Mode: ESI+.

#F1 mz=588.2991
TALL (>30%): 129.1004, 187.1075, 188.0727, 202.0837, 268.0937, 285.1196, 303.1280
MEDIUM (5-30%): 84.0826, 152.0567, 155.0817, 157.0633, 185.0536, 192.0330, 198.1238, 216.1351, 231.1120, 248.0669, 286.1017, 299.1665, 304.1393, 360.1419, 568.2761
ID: Tentative composition C24H42N7O10+. This scan alone may not settle the call. (p = 0.69). It comes off at 119 s.
Annotated peaks: 152.0567 = C5H6N5O+; 155.0817 = C7H11N2O2+; 157.0633 = C9H7N3+•; 187.1075 = C8H15N2O3+; 198.1238 = C9H16N3O2+; 202.0837 = C8H8N7+; 216.1351 = C9H18N3O3+; 231.1120 = C13H15N2O2+; 299.1665 = C8H23N6O6+; 303.1280 = C10H23O10+

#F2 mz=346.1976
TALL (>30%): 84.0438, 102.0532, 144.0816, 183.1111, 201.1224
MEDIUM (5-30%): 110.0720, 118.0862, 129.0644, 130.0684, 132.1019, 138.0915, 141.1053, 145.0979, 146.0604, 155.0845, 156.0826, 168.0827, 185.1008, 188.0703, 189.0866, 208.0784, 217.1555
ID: Tentative composition C15H28N3O6+. (p = 0.80). It comes off at 118 s.
Candidates for C15H27N3O6 [M+H]+, with the chance of each: Glu-Val-Val, CC(C)C(NC(=O)C(NC(=O)C(N)CCC(=O)O)C(C)C)C(=O)O (0.15); Val-Glu-Val, CC(C)C(N)C(=O)NC(CCC(=O)O)C(=O)NC(C(=O)O)C(C)C (0.12); Asp-Ile-Val, CCC(C)C(NC(=O)C(N)CC(=O)O)C(=O)NC(C(=O)O)C(C)C (0.04); not listed (0.69)
Annotated peaks: 84.0438 = C4H6NO+; 110.0720 = C5H8N3+; 118.0862 = C5H12NO2+; 132.1019 = C6H14NO2+; 138.0915 = C8H12NO+; 144.0816 = C10H10N+; 145.0979 = C6H13N2O2+; 146.0604 = C9H8NO+; 188.0703 = C11H10NO2+ (loss of C4H18N2O4); 189.0866 = C7H13N2O4+ (loss of C8H15NO2); 201.1224 = C9H17N2O3+ (loss of C6H11NO3); 217.1555 = C10H21N2O3+ (loss of C5H7NO3)

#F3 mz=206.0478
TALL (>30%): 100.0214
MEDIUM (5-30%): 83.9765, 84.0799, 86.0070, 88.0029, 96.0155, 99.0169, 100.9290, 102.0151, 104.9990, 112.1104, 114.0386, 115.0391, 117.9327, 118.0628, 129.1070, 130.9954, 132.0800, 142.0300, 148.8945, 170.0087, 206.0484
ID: Tentative composition C7H12NO4S+. (p = 0.66). It comes off at 102 s.
Candidates for C7H11NO4S [M+H]+, with the chance of each: Dacisteine, CC(=O)NC(CSC(C)=O)C(=O)O (0.10); not listed (0.90)
Annotated peaks: 84.0799 = C5H10N+ (loss of C2H2O4S); 88.0029 = C2H2NO3+ (loss of C5H10OS); 100.0214 = C4H6NS+ (loss of C3H6O4); 115.0391 = C5H7O3+ (loss of C2H5NOS); 206.0484 = precursor

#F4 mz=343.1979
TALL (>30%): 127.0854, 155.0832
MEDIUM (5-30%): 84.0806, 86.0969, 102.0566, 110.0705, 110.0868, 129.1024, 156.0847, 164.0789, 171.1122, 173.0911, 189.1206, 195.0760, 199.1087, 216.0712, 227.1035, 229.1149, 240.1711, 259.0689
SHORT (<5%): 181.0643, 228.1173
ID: Tentative composition C15H27N4O5+. It comes off at 113 s.

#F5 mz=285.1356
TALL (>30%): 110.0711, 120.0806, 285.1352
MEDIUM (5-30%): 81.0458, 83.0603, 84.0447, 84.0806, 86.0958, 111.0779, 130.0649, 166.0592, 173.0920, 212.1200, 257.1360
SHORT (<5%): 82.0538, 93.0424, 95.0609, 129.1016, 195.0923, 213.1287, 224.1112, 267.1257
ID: [M+H]+ of C15H16N4O2; a weak lead is CYCLO(-HIS-PHE), O=C1NC(Cc2cnc[nH]2)C(=O)NC1Cc1ccccc1 or something close to it. Class: Carboxylic acids and derivatives. (p = 0.67). It comes off at 111 s.
Candidates, with the chance of each: CYCLO(-HIS-PHE), O=C1NC(Cc2cnc[nH]2)C(=O)NC1Cc1ccccc1 as [M+H]+ (0.67); Phe-his, NC(Cc1ccccc1)C(=O)NC(Cc1cnc[nH]1)C(=O)O as [M+H-H2O]+ (0.09); not listed (0.24)
Annotated peaks: 83.0603 = C4H7N2+; 84.0447 = C4H6NO+; 84.0806 = C5H10N+; 86.0958 = C5H12N+ (loss of C10H5N3O2); 110.0711 = C5H8N3+ (loss of C10H9NO2); 120.0806 = C8H10N+ (loss of C7H7N3O2); 130.0649 = C9H8N+ (loss of C6H9N3O2); 195.0923 = C13H11N2+ (loss of C2H6N2O2); 285.1352 = precursor

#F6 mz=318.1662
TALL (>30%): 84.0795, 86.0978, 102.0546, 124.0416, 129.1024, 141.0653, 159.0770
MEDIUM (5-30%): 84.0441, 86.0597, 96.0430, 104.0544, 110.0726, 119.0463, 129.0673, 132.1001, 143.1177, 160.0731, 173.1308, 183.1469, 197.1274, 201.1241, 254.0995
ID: Tentative composition C13H24N3O6+. (p = 0.56). It comes off at 104 s.
Candidates for C13H23N3O6 [M+H]+, with the chance of each: Gly-Glu-Leu, CC(C)CC(NC(=O)C(CCC(=O)O)NC(=O)CN)C(=O)O (0.14); Leu-Glu-Gly, CC(C)CC(N)C(=O)NC(CCC(=O)O)C(=O)NCC(=O)O (0.08); Glu-Gly-Ile, CCC(C)C(NC(=O)CNC(=O)C(N)CCC(=O)O)C(=O)O (0.05); Gly-Glu-Ile, CCC(C)C(NC(=O)C(CCC(=O)O)NC(=O)CN)C(=O)O (0.05); Glu-Gly-Leu, CC(C)CC(NC(=O)CNC(=O)C(N)CCC(=O)O)C(=O)O (0.04); not listed (0.64)
Annotated peaks: 84.0441 = C4H6NO+; 86.0597 = C4H8NO+; 102.0546 = C4H8NO2+; 129.1024 = C6H13N2O+ (loss of C7H11NO5); 141.0653 = C6H9N2O2+ (loss of C7H15NO4); 143.1177 = C7H15N2O+ (loss of C6H9NO5); 159.0770 = C6H11N2O3+ (loss of C7H13NO3); 197.1274 = C10H17N2O2+ (loss of C3H7NO4); 201.1241 = C9H17N2O3+ (loss of C4H7NO3)

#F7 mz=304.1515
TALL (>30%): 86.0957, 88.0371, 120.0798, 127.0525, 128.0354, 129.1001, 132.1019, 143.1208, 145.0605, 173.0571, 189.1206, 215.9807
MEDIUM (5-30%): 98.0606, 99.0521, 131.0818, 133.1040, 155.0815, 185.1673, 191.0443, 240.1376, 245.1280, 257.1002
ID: The ion is C12H22N3O6+. This scan alone may not settle the call. It comes off at 108 s.

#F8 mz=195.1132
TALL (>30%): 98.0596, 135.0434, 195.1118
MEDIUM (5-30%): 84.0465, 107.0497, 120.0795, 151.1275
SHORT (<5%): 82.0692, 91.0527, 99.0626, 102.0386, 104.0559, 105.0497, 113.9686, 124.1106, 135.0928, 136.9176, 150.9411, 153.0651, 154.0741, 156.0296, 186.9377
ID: The ion is C10H15N2O2+. This scan alone may not settle the call. (p = 0.90). It comes off at 127 s.
Annotated peaks: 98.0596 = C5H8NO+ (loss of C5H7NO); 107.0497 = C7H7O+ (loss of C3H8N2O); 135.0434 = C8H7O2+ (loss of C2H8N2); 195.1118 = precursor

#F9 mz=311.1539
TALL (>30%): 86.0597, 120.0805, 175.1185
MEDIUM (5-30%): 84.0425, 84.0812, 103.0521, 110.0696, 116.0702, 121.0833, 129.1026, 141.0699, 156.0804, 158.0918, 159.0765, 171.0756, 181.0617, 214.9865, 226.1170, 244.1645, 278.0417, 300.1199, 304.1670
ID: Small ions: 158.0918 C6H12N3O2+, 129.1026 C6H13N2O+, 120.0805 C8H10N+, 116.0702 C5H10NO2+, 86.0597 C4H8NO+, 84.0812 C5H10N+. Possible markers: 120.0805 (phenylalanine immonium), 84.0812 (lysine or pipecolate immonium). No confident formula. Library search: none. It comes off at 113 s.

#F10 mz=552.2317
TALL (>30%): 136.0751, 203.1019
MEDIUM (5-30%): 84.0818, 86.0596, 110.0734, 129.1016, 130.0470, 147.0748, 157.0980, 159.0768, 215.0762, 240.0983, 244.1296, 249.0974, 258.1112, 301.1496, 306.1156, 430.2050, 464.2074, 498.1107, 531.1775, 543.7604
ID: Likely formula C24H33N5O10 ([M+H]+, ion C24H34N5O10+). This scan alone may not settle the call. (p = 0.86). It comes off at 130 s.
Candidates for C24H33N5O10 [M+H]+, with the chance of each: CC(NC(=O)C(N)CC(=O)O)C(=O)NC(Cc1ccc(O)cc1)C(=O)N1CCCC1C(=O)NC(CO)C(=O)O (0.44); not listed (0.56)
Annotated peaks: 86.0596 = C4H8NO+; 129.1016 = C6H13N2O+; 136.0751 = C8H10NO+; 157.0980 = C7H13N2O2+; 159.0768 = C6H11N2O3+; 203.1019 = C8H15N2O4+; 240.0983 = C10H14N3O4+; 244.1296 = C10H18N3O4+; 306.1156 = C7H20N3O10+

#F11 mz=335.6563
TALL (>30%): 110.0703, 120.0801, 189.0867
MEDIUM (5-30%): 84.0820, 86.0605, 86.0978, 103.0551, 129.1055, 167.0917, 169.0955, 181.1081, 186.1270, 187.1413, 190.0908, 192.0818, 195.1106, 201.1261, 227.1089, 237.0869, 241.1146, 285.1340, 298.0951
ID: Small ions: 120.0801 C8H10N+, 103.0551 C8H7+, 86.0605 C4H8NO+. Possible markers: 120.0801 (phenylalanine immonium). No confident formula. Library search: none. It comes off at 103 s.

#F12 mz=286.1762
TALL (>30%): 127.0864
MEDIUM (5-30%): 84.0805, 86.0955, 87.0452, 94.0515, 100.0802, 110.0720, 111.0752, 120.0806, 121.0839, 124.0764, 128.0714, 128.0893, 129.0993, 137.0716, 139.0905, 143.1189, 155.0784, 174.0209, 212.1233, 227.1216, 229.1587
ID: Tentative composition C13H24N3O4+. (p = 0.57). It comes off at 122 s.
Annotated peaks: 84.0805 = C5H10N+; 86.0955 = C5H12N+; 110.0720 = C5H8N3+ (loss of C8H16O4); 120.0806 = C8H10N+ (loss of C5H14N2O4); 124.0764 = C7H10NO+ (loss of C6H14N2O3); 127.0864 = C6H11N2O+ (loss of C7H13NO3); 128.0714 = C6H10NO2+ (loss of C7H14N2O2); 137.0716 = C7H9N2O+ (loss of C6H15NO3)

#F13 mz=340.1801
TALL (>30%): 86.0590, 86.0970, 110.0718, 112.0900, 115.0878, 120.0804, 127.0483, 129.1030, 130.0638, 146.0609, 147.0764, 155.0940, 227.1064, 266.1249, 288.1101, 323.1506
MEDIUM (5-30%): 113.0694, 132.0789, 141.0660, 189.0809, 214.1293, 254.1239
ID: Small ions: 129.1030 C6H13N2O+, 120.0804 C8H10N+, 86.0970 C5H12N+. Possible markers: 120.0804 (phenylalanine immonium), 86.0970 (leucine or isoleucine immonium). No confident formula. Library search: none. It comes off at 131 s.

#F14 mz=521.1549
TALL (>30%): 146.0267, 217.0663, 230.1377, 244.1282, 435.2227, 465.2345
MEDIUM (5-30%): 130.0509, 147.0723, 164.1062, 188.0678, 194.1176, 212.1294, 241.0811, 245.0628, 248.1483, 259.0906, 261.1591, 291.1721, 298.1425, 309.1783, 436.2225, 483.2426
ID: Tentative composition C19H29N4O11S+. (p = 0.58). It comes off at 119 s.
Annotated peaks: 146.0267 = C5H8NO2S+; 164.1062 = C10H14NO+; 194.1176 = C11H16NO2+; 212.1294 = C11H18NO3+; 217.0663 = C4H13N2O8+; 230.1377 = C11H20NO4+; 241.0811 = C10H13N2O5+; 244.1282 = C10H18N3O4+; 248.1483 = C11H22NO5+; 259.0906 = C14H15N2OS+; 261.1591 = C15H21N2O2+

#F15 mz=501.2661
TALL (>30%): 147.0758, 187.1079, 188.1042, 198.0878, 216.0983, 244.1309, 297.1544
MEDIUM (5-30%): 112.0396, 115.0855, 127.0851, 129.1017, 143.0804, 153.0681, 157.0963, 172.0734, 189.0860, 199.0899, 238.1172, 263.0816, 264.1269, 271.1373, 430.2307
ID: Likely formula C21H36N6O8 ([M+H]+, ion C21H37N6O8+). This scan alone may not settle the call. (p = 0.76). It comes off at 105 s.
Annotated peaks: 112.0396 = C5H6NO2+; 129.1017 = C6H13N2O+; 147.0758 = C5H11N2O3+; 157.0963 = C7H13N2O2+; 187.1079 = C8H15N2O3+; 189.0860 = C7H13N2O4+; 198.0878 = C8H12N3O3+; 216.0983 = C8H14N3O4+; 263.0816 = C16H11N2O2+; 264.1269 = C17H16N2O+•; 430.2307 = C18H32N5O7+ (loss of C3H5NO)

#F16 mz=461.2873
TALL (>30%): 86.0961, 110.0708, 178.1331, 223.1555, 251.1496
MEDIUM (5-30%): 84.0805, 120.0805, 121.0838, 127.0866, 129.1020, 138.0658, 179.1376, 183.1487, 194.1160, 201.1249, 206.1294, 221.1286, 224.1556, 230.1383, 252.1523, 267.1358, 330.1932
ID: Small ions: 138.0658 C6H8N3O+, 120.0805 C8H10N+, 110.0708 C5H8N3+, 86.0961 C5H12N+, 84.0805 C5H10N+. Possible markers: 110.0708 (histidine immonium), 86.0961 (leucine or isoleucine immonium). No confident formula. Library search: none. It comes off at 150 s.

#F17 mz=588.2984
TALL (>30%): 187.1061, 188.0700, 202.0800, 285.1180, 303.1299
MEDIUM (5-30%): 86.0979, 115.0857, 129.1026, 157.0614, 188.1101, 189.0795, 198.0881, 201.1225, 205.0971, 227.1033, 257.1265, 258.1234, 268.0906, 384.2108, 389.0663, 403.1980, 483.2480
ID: Tentative composition C24H42N7O10+. This scan alone may not settle the call. (p = 0.67). It comes off at 120 s.
Annotated peaks: 115.0857 = C5H11N2O+; 129.1026 = C6H13N2O+; 157.0614 = C6H9N2O3+; 188.0700 = C11H10NO2+; 189.0795 = C11H11NO2+•; 198.0881 = C8H12N3O3+; 201.1225 = C9H17N2O3+; 205.0971 = C11H13N2O2+; 258.1234 = C14H16N3O2+; 403.1980 = C19H31O9+ (loss of C5H11N7O)

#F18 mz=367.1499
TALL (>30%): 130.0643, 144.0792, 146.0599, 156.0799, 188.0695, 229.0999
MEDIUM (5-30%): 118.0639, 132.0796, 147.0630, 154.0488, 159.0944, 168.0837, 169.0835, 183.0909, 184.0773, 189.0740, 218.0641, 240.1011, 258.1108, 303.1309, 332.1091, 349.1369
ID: [M+H]+ of C17H22N2O7; a weak lead is 1-beta-D-Glucopyranosyl-L-tryptophan, NC(Cc1cn(C2OC(CO)C(O)C(O)C2O)c2ccccc12)C(=O)O or something close to it. This scan alone may not settle the call. (p = 0.59). It comes off at 108 s.
Candidates for C17H22N2O7 [M+H]+, with the chance of each: 1-beta-D-Glucopyranosyl-L-tryptophan, NC(Cc1cn(C2OC(CO)C(O)C(O)C2O)c2ccccc12)C(=O)O (0.40); not listed (0.60)
Annotated peaks: 130.0643 = C9H8N+; 146.0599 = C9H8NO+; 156.0799 = C11H10N+; 183.0909 = C12H11N2+ (loss of C5H12O7); 188.0695 = C11H10NO2+ (loss of C6H13NO5); 240.1011 = C15H14NO2+ (loss of C2H9NO5); 258.1108 = C12H18O6+•; 303.1309 = C13H21NO7+•

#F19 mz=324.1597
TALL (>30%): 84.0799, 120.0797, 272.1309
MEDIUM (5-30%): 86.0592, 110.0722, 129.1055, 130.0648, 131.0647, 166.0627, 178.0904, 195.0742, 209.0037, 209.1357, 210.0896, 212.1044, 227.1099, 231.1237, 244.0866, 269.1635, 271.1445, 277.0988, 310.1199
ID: Tentative composition C20H22NO3+. Much of the strong signal is not assigned to this ion. It comes off at 123 s.

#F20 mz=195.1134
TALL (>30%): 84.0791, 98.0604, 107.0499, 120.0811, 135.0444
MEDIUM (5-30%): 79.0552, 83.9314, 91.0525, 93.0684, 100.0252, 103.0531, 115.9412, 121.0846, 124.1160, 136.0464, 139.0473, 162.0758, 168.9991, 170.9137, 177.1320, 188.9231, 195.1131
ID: Tentative composition C10H15N2O2+. (p = 0.87). It comes off at 124 s.
Annotated peaks: 98.0604 = C5H8NO+ (loss of C5H7NO); 107.0499 = C7H7O+ (loss of C3H8N2O); 120.0811 = C8H10N+ (loss of C2H5NO2); 135.0444 = C8H7O2+ (loss of C2H8N2); 195.1131 = precursor

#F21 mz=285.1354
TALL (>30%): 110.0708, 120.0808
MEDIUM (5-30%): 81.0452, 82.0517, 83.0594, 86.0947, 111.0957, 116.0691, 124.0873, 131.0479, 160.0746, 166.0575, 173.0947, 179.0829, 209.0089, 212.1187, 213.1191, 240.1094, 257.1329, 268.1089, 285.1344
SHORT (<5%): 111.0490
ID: Tentative composition C15H17N4O2+. (p = 0.58). It comes off at 109 s.
Candidates for C15H16N4O2 [M+H]+, with the chance of each: CYCLO(-HIS-PHE), O=C1NC(Cc2cnc[nH]2)C(=O)NC1Cc1ccccc1 (0.39); not listed (0.61)
Annotated peaks: 81.0452 = C4H5N2+; 83.0594 = C4H7N2+; 110.0708 = C5H8N3+ (loss of C10H9NO2); 120.0808 = C8H10N+ (loss of C7H7N3O2); 124.0873 = C6H10N3+ (loss of C9H7NO2); 173.0947 = C10H11N3+•; 212.1187 = C13H14N3+ (loss of C2H3NO2); 268.1089 = C15H14N3O2+ (loss of NH3); 285.1344 = precursor

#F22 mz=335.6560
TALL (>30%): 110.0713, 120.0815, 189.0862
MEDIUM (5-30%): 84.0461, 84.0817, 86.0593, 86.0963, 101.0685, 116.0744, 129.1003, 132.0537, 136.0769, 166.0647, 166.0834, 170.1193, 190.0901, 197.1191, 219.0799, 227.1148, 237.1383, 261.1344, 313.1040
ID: Small ions: 120.0815 C8H10N+, 86.0963 C5H12N+, 86.0593 C4H8NO+, 84.0817 C5H10N+. Possible markers: 120.0815 (phenylalanine immonium). No confident formula. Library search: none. It comes off at 104 s.

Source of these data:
Sample origin: Gardnerella vaginalis
Instrument: maXis
Run details: material: bacterial culture; time: 72 h anaerobic incubation; medium: reinforced clostridial medium with bile salts; strain: Gardnerella vaginalis UPII 315_A; extract: methanol; method: polar C18 reverse phase, positive ESI, maXis Q-ToF
Title: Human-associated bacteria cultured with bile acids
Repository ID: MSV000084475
